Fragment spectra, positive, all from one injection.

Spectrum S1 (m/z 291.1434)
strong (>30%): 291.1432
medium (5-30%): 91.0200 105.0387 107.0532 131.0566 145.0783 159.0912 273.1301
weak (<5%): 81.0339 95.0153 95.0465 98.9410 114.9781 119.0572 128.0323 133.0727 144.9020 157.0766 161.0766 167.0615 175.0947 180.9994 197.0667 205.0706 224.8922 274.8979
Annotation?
By mass alone: 81.0339 C5H5O+. tR 79 s.

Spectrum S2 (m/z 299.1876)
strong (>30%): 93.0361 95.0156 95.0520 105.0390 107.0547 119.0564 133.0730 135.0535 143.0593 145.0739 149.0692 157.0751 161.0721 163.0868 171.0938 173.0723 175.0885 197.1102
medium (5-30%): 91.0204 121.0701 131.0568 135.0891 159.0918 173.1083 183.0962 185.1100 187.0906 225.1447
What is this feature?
Not annotated. tR 92 s.

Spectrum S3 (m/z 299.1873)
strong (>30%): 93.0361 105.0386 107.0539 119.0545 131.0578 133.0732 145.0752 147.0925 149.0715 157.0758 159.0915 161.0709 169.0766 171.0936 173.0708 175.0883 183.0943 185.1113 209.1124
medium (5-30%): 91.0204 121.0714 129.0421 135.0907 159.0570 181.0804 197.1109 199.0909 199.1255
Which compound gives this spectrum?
By mass alone: 169.0766 C11H9N2+, 157.0758 C10H9N2+. tR 160 s.

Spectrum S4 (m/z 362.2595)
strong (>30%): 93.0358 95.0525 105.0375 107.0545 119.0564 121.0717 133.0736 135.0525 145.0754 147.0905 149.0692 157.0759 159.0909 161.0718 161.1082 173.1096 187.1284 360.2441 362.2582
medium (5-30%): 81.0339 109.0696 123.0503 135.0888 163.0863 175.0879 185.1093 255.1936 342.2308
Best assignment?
By mass alone: 157.0759 C10H9N2+, 145.0754 C9H9N2+, 81.0339 C5H5O+. tR 225 s.

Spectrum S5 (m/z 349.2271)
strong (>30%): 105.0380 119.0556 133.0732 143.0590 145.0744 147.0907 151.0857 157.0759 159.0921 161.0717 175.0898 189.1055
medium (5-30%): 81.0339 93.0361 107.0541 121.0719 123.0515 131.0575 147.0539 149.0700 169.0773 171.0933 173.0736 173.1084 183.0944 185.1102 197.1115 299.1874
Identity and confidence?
By mass alone: 157.0759 C10H9N2+, 81.0339 C5H5O+. tR 270 s.

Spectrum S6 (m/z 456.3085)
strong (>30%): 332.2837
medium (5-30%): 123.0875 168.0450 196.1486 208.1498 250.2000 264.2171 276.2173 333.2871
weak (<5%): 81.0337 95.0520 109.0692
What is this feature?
Formula candidates: C21H47NO7P+, score 0.17. tR 325 s.

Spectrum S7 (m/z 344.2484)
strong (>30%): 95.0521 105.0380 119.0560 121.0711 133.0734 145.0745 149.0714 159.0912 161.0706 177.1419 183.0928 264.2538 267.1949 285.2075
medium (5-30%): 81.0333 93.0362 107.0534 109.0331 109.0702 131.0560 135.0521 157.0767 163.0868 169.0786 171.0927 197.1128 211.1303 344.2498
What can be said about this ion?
By mass alone: 81.0333 C5H5O+. tR 360 s.

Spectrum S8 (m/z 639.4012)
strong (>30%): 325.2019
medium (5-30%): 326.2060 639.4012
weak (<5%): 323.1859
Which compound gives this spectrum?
Formula candidates: C37H55N2O7+, score 0.25. tR 470 s.

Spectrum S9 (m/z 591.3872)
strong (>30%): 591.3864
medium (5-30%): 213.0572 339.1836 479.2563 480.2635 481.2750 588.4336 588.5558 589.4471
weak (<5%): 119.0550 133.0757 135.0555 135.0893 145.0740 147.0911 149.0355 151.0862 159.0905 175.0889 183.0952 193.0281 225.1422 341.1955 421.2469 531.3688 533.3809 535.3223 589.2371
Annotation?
Neutral losses: C4H8 to 535.3223. By mass alone: 151.0862 C8H11N2O+. tR 549 s.

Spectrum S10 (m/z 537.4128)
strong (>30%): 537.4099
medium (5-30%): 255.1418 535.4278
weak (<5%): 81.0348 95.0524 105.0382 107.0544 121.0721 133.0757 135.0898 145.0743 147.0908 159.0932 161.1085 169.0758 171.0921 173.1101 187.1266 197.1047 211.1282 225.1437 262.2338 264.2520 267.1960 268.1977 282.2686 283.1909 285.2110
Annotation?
No annotation. tR 550 s.

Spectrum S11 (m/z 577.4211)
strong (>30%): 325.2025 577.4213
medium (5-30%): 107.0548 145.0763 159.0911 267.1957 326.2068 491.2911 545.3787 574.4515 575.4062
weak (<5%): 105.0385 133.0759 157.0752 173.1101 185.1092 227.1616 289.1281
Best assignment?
By mass alone: 145.0763 C9H9N2+. tR 553 s.

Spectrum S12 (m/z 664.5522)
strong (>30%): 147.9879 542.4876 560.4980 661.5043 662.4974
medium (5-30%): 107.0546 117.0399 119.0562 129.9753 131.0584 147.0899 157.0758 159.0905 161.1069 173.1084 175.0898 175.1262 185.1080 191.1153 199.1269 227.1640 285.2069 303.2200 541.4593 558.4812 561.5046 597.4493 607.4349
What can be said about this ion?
Tentative composition C40H74NO6+. tR 601 s.

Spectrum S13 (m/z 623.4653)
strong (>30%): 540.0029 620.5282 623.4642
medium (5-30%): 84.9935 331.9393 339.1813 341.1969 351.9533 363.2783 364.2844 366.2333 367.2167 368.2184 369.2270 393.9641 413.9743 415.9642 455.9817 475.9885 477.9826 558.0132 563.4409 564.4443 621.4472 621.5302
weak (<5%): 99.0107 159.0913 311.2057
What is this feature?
Unassigned. tR 628 s.

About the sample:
Sample origin: Sarcophyton glaucum
Acquired on: maXis
Study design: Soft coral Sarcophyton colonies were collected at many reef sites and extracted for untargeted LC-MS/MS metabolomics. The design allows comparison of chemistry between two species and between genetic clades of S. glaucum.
Run details: genotype: clade D; latitude and longitude as deposited: 7.21 N, 134.38 E; extract: dichloromethane-methanol (1:1); method: C18 reverse phase, ESI positive, maXis; material: soft coral tissue, dried
Study: Sarcophyton coral samples from Palau
Repository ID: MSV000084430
